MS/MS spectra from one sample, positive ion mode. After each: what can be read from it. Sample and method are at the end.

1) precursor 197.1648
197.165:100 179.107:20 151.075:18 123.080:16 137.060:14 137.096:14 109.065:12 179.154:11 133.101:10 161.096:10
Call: Ion formula probably C11H21N2O+. (p = 0.65). RT 201 s.
Peak assignments: m/z 197.165 C11H21N2O+ precursor; m/z 179.154 C11H19N2+ (H2O lost); m/z 133.101 C10H13+ (CH8N2O lost); m/z 109.065 C7H9O+ (C4H12N2 lost)

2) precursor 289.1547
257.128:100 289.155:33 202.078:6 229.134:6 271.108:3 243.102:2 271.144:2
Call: [M+H]+ of C16H20N2O3; a weak lead is COC(=O)c1ccc(C)cc1C1=NC(C)(C(C)C)C(=O)N1 or something close to it. (p = 0.66). RT 201 s.
Ranked candidates for C16H20N2O3 [M+H]+: COC(=O)c1ccc(C)cc1C1=NC(C)(C(C)C)C(=O)N1 0.33; Imazamethabenz methyl (meta), COC(=O)c1cc(C)ccc1C1=NC(C)(C(C)C)C(=O)N1 0.16; Rollipyrrole, C=CC1=C(C)C(=O)NC1(C=C1NC(=O)C(CC)=C1C)OC 0.06; CCC1=C(C)C(=O)NC1=Cc1[nH]c(C)c(C(=O)OC)c1C 0.04; other 0.41
Peak assignments: m/z 289.155 C16H21N2O3+ precursor; m/z 257.128 C15H17N2O2+ (CH4O lost); m/z 229.134 C14H17N2O+ (C2H4O2 lost)

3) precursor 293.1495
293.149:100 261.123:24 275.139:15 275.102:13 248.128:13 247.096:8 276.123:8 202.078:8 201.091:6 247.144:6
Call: C15H21N2O4+; most likely C15H20N2O4 as [M+H]+. No structure assigned. (p = 0.80). RT 202 s.
Ranked candidates for C15H20N2O4 [M+H]+: Bripiodionen, CC(C)C1OC(=C2C(=O)C(CC(N)=O)N=C2O)C=CC1C 0.18; Epiderstatin, CC1CC(C)C(O)=NC1=CC(=O)CC1CC(=O)N=C(O)C1 0.12; other 0.70
Peak assignments: m/z 293.149 C15H21N2O4+ precursor; m/z 276.123 C15H18NO4+ (NH3 lost); m/z 275.139 C15H19N2O3+ (H2O lost); m/z 261.123 C14H17N2O3+ (CH4O lost); m/z 248.128 C14H18NO3+ (CH3NO lost); m/z 247.144 C14H19N2O2+ (CH2O2 lost); m/z 247.096 C14H15O4+ (CH6N2 lost); m/z 201.091 C13H13O2+ (C2H8N2O2 lost)

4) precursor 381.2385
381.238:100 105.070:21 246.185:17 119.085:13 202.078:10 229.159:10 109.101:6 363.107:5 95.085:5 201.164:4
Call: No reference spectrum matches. Ranked ion formulas (unconfirmed): C20H33N2O5+, score 0.41. Small ions: 119.085 C9H11+, 109.101 C8H13+, 105.070 C8H9+, 95.085 C7H11+. RT 202 s.

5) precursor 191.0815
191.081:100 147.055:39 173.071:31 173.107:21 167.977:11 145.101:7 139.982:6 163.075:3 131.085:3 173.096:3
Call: C10H11N2O2+; most likely C10H10N2O2 as [M+H]+. No structure assigned. (p = 0.86). RT 202 s.
Ranked candidates for C10H10N2O2 [M+H]+: 3-(2-Hydroxyethyl)quinazolin-4(3H)-one, O=c1c2ccccc2ncn1CCO 0.10; 2-[(1S)-1-hydroxyethyl]-1H-quinazolin-4-one, CC(O)c1nc(O)c2ccccc2n1 0.05; other 0.85
Peak assignments: m/z 191.081 C10H11N2O2+ precursor; m/z 173.071 C10H9N2O+ (H2O lost); m/z 147.055 C8H7N2O+ (C2H4O lost)

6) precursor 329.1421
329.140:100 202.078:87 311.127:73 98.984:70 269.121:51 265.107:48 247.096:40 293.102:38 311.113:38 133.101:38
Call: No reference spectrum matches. No formula scored well. Losses from the precursor: C2H4O2 to 269.121. Small ions: 133.101 C10H13+. RT 203 s.

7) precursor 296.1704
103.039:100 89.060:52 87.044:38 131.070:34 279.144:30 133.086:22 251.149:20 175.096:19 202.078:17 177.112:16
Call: [M+NH4]+ of C12H22O7; best candidate, uncertain: 1,4,7,10,13,16-hexaoxacyclooctadecan-2-one, O=C1COCCOCCOCCOCCOCCO1. (p = 0.64). RT 203 s.
Ranked candidates for C12H22O7 [M+NH4]+: 1,4,7,10,13,16-hexaoxacyclooctadecan-2-one, O=C1COCCOCCOCCOCCOCCO1 0.64; other 0.36
Peak assignments: m/z 279.144 C12H23O7+ (NH3 lost); m/z 251.149 C11H23O6+ (CH3NO lost); m/z 177.112 C8H17O4+; m/z 175.096 C8H15O4+; m/z 133.086 C6H13O3+; m/z 131.070 C6H11O3+; m/z 103.039 C4H7O3+; m/z 89.060 C4H9O2+; m/z 87.044 C4H7O2+

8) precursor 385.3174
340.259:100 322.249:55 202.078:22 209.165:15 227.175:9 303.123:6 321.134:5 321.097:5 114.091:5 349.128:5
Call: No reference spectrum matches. Ranked ion formulas (unconfirmed): C20H41N4O3+, score 0.37. Losses from the precursor: C2H7N to 340.259. RT 204 s.

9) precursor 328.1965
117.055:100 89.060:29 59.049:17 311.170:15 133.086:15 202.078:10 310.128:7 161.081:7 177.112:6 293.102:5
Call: [M+NH4]+ of C13H26O8, probably COC(=O)COCCOCCOCCOCCOCCO. Class: Carboxylic acids and derivatives. (p = 0.70). RT 207 s.
Ranked candidates for C13H26O8 [M+NH4]+: COC(=O)COCCOCCOCCOCCOCCO 0.70; other 0.30
Peak assignments: m/z 311.170 C13H27O8+ (NH3 lost); m/z 177.112 C8H17O4+; m/z 161.081 C7H13O4+; m/z 133.086 C6H13O3+; m/z 117.055 C5H9O3+; m/z 89.060 C4H9O2+; m/z 59.049 C3H7O+

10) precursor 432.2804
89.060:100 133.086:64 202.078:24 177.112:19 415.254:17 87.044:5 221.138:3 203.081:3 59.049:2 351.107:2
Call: [M+NH4]+ of C18H38O10, probably Nonaethylene glycol, OCCOCCOCCOCCOCCOCCOCCOCCOCCO. Class: Organooxygen compounds. (p = 0.87). RT 208 s.
Ranked candidates for C18H38O10 [M+NH4]+: Nonaethylene glycol, OCCOCCOCCOCCOCCOCCOCCOCCOCCO 0.87; other 0.13
Peak assignments: m/z 415.254 C18H39O10+ (NH3 lost); m/z 177.112 C8H17O4+; m/z 133.086 C6H13O3+; m/z 89.060 C4H9O2+; m/z 87.044 C4H7O2+

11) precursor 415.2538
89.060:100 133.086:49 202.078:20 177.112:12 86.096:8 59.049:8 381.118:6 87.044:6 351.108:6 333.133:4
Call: [M+H]+ of C18H38O10, probably Nonaethylene glycol, OCCOCCOCCOCCOCCOCCOCCOCCOCCO. This scan alone may not settle the call. (p = 0.77). RT 208 s.
Ranked candidates for C18H38O10 [M+H]+: Nonaethylene glycol, OCCOCCOCCOCCOCCOCCOCCOCCOCCO 0.77; other 0.23
Peak assignments: m/z 177.112 C8H17O4+; m/z 133.086 C6H13O3+; m/z 89.060 C4H9O2+; m/z 87.044 C4H7O2+; m/z 59.049 C3H7O+

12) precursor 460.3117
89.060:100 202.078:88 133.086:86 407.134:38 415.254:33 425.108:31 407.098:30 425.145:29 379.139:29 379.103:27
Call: Ion formula probably C20H46NO10+. This scan alone may not settle the call. RT 208 s.

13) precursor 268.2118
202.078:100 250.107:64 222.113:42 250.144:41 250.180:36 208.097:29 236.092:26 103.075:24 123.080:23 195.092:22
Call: Ion formula probably C12H30NO5+. This scan alone may not settle the call. RT 210 s.

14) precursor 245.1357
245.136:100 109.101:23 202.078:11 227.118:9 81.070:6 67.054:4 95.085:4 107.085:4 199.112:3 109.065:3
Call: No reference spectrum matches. No formula scored well. Small ions: 109.101 C8H13+, 107.085 C8H11+, 95.085 C7H11+, 81.070 C6H9+, 67.054 C5H7+. RT 210 s.

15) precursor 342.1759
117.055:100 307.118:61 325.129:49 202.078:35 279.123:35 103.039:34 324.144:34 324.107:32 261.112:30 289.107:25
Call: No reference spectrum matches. No formula scored well. Small ions: 117.055 C5H9O3+, 103.039 C4H7O3+. RT 215 s.

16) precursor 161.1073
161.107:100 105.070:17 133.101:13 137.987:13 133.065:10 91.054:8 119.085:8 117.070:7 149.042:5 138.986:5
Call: Ion formula probably C10H13N2+. This scan alone may not settle the call. RT 216 s.

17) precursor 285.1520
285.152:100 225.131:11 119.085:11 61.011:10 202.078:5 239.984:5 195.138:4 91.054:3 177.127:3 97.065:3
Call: Ion formula probably C15H25O3S+. (p = 0.88). RT 216 s.
Peak assignments: m/z 285.152 C15H25O3S+ precursor; m/z 225.131 C13H21OS+ (C2H4O2 lost); m/z 195.138 C12H19O2+ (C3H6OS lost); m/z 177.127 C12H17O+; m/z 119.085 C9H11+; m/z 97.065 C6H9O+; m/z 91.054 C7H7+; m/z 61.011 C2H5S+

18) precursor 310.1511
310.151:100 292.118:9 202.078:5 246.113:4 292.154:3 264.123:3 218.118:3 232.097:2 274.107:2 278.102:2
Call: Probably not a sample metabolite as such: calcium adduct ion, CaC15H28NOS+. (p = 0.51). RT 217 s.

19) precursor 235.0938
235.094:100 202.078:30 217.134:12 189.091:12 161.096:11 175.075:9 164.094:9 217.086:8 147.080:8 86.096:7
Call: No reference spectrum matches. No formula scored well. Small ions: 86.096 C5H12N+. Possible markers: 86.096 (leucine or isoleucine immonium). RT 217 s.

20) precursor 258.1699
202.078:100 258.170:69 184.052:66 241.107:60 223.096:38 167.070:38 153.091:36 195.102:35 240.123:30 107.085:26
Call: Ion formula C13H24NO4+; adduct and structure open. Another ion of the same compound would help confirm this. (p = 0.95). RT 217 s.
Peak assignments: m/z 258.170 C13H24NO4+ precursor; m/z 195.102 C11H15O3+ (C2H9NO lost); m/z 153.091 C9H13O2+; m/z 107.085 C8H11+

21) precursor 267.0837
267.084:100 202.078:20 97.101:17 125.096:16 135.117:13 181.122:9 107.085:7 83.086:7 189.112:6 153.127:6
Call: Ion formula C11H16NaO6+; adduct and structure open. Another ion of the same compound would help confirm this. (p = 0.94). RT 218 s.
Peak assignments: m/z 267.084 C11H16NaO6+ precursor; m/z 125.096 C8H13O+; m/z 107.085 C8H11+; m/z 97.101 C7H13+; m/z 83.086 C6H11+

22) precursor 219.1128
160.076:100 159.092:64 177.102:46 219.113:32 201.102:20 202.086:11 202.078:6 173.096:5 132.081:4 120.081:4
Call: [M+H]+ of C12H14N2O2; a weak lead is N-Acetylserotonin, CC(=O)NCCc1c[nH]c2ccc(O)cc12 or something close to it. Class: Indoles and derivatives. (p = 0.53). RT 218 s.
Ranked candidates for C12H14N2O2 [M+H]+: N-Acetylserotonin, CC(=O)NCCc1c[nH]c2ccc(O)cc12 0.10; N-[2-(2-oxo-1,3-dihydroindol-3-yl)ethyl]acetamide, CC(=O)NCCC1C(=O)Nc2ccccc21 0.09; 1-acetyl-1,2,3,3a,8,8ahexahydropyrrolo[2,3-b]indol-3a-ol, CC(=O)N1CCC2(O)c3ccccc3NC12 0.04; other 0.77
Peak assignments: m/z 219.113 C12H15N2O2+ precursor; m/z 201.102 C12H13N2O+ (H2O lost); m/z 177.102 C10H13N2O+ (C2H2O lost); m/z 160.076 C10H10NO+ (C2H5NO lost); m/z 159.092 C10H11N2+ (C2H4O2 lost)

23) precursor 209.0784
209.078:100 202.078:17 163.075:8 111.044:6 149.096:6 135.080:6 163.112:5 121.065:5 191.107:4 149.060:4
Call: Ion formula probably C9H14NaO4+. RT 220 s.

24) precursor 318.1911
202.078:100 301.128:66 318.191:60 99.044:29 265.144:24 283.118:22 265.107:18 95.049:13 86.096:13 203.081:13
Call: Ion formula probably C15H28NO6+. This spectrum alone may not be enough to confirm it. RT 220 s.

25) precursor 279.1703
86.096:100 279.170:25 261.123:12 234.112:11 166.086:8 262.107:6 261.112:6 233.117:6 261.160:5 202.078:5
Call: [M+H]+ of C15H22N2O3; a weak lead is H-Leu-Phe-OH, CC(C)CC(N)C(=O)NC(Cc1ccccc1)C(=O)O or something close to it. Class: Carboxylic acids and derivatives. (p = 0.57). RT 221 s.
Ranked candidates for C15H22N2O3 [M+H]+: H-Leu-Phe-OH, CC(C)CC(N)C(=O)NC(Cc1ccccc1)C(=O)O 0.13; H-Ile-Phe, CCC(C)C(N)C(=O)NC(Cc1ccccc1)C(=O)O 0.07; other 0.80
Peak assignments: m/z 279.170 C15H23N2O3+ precursor; m/z 261.160 C15H21N2O2+ (H2O lost); m/z 234.112 C13H16NO3+ (C2H7N lost); m/z 233.117 C14H17O3+ (CH6N2 lost); m/z 166.086 C9H12NO2+; m/z 86.096 C5H12N+

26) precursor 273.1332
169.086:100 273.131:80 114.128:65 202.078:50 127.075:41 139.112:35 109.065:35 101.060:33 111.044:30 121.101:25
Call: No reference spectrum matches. No formula scored well. Losses from the precursor: C6H10O4 to 127.075. Small ions: 169.086 C9H13O3+, 139.112 C9H15O+, 127.075 C7H11O2+, 114.128 C7H16N+, 111.044 C6H7O2+, 109.065 C7H9O+, 101.060 C5H9O2+. RT 221 s.

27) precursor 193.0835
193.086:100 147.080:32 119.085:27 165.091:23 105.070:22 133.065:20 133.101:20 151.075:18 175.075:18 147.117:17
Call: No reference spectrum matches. No formula scored well. Small ions: 151.075 C9H11O2+. RT 221 s.

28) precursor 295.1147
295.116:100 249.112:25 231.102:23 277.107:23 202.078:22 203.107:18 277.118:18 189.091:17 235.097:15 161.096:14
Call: Ion formula probably C13H20NaO6+. Another ion of the same compound would help confirm this. (p = 0.90). RT 222 s.
Peak assignments: m/z 295.116 C13H20NaO6+ precursor; m/z 235.097 C13H15O4+ (H5NaO2 lost); m/z 203.107 C13H15O2+ (H5NaO4 lost); m/z 189.091 C12H13O2+; m/z 161.096 C11H13O+

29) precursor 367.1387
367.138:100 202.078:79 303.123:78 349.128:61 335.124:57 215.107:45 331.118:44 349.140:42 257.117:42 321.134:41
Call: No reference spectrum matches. No formula scored well. Losses from the precursor: H2O to 349.128, 2 H2O to 331.118, CH2O2 to 321.134, CH2O2 + H2O to 303.123. RT 222 s.

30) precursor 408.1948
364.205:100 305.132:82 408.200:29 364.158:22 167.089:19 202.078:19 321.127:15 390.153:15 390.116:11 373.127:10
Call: Ion formula probably C20H30N3O4S+. This scan alone may not settle the call. (p = 0.83). RT 223 s.
Peak assignments: m/z 408.200 C20H30N3O4S+ precursor; m/z 364.205 C19H30N3O2S+ (CO2 lost); m/z 364.158 C19H26NO4S+ (CH4N2 lost); m/z 321.127 C16H21N2O3S+ (C4H9NO lost); m/z 305.132 C16H21N2O2S+; m/z 167.089 C10H15S+

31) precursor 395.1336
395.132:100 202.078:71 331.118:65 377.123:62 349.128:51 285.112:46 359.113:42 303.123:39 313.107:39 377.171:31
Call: Ion formula C19H23O9+; adduct and structure open. This scan alone may not settle the call. (p = 0.97). RT 223 s.
Peak assignments: m/z 395.132 C19H23O9+ precursor; m/z 377.123 C19H21O8+ (H2O lost); m/z 359.113 C19H19O7+ (2 H2O lost); m/z 349.128 C18H21O7+ (CH2O2 lost); m/z 331.118 C18H19O6+ (CH2O2 + H2O lost); m/z 313.107 C18H17O5+ (CH6O4 lost); m/z 303.123 C17H19O5+ (C2H4O4 lost); m/z 285.112 C17H17O4+

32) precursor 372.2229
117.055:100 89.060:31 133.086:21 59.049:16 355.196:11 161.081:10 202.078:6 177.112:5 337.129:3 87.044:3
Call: [M+NH4]+ of C15H30O9, probably COC(=O)COCCOCCOCCOCCOCCOCCO. Class: Carboxylic acids and derivatives. (p = 0.73). RT 223 s.
Ranked candidates for C15H30O9 [M+NH4]+: COC(=O)COCCOCCOCCOCCOCCOCCO 0.73; O=C(O)CCOCCOCCOCCOCCOCCOCCO 0.05; other 0.22
Peak assignments: m/z 355.196 C15H31O9+ (NH3 lost); m/z 177.112 C8H17O4+; m/z 161.081 C7H13O4+; m/z 133.086 C6H13O3+; m/z 117.055 C5H9O3+; m/z 89.060 C4H9O2+; m/z 59.049 C3H7O+

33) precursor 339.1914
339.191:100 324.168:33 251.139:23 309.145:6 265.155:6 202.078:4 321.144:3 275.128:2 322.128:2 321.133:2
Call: Ion formula probably C17H27N2O5+. This scan alone may not settle the call. (p = 0.77). RT 224 s.
Peak assignments: m/z 339.191 C17H27N2O5+ precursor; m/z 324.168 C16H24N2O5+•; m/z 309.145 C15H21N2O5+ (C2H6 lost); m/z 275.128 C16H19O4+ (CH8N2O lost); m/z 265.155 C14H21N2O3+ (C3H6O2 lost); m/z 251.139 C13H19N2O3+ (C4H8O2 lost)

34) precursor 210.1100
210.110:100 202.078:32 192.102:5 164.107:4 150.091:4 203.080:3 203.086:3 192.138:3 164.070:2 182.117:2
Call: Ion formula probably C9H17NNaO3+. Another ion of the same compound would help confirm this. RT 225 s.

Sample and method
Source given for the study: environmental samples
Run details: extract: PPL solid-phase extraction; method: laboratory 19; material: algae extract 45% in marine DOM
Study: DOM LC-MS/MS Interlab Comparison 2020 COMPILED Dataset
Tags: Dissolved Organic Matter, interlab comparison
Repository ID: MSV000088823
